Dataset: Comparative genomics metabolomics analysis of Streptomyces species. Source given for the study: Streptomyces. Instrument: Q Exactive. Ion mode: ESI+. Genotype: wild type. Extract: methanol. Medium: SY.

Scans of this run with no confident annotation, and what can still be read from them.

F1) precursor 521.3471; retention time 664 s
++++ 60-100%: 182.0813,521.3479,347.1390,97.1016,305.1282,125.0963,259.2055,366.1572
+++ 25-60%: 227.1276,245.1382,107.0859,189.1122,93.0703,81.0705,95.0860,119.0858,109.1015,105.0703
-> Fragments with one fitting formula: 125.0963 C8H13O+, 119.0858 C9H11+, 109.1015 C8H13+, 107.0859 C8H11+, 105.0703 C8H9+, 97.1016 C7H13+, 95.0860 C7H11+, 93.0703 C7H9+, 81.0705 C6H9+.

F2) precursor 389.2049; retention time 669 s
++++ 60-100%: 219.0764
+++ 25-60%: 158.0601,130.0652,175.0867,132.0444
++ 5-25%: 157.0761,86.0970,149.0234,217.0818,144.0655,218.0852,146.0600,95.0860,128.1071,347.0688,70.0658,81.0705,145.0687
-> Fragments with one fitting formula: 158.0601 C10H8NO+, 157.0761 C10H9N2+, 146.0600 C9H8NO+, 144.0655 C6H10NO3+, 130.0652 C9H8N+, 128.1071 C7H14NO+, 95.0860 C7H11+, 86.0970 C5H12N+, 81.0705 C6H9+.

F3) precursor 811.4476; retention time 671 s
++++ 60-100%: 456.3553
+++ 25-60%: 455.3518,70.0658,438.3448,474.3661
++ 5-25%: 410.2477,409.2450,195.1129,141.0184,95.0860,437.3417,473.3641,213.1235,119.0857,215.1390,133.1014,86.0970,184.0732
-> Fragments with one fitting formula: 141.0184 C6H5O4+, 133.1014 C10H13+, 119.0857 C9H11+, 95.0860 C7H11+, 86.0970 C5H12N+.
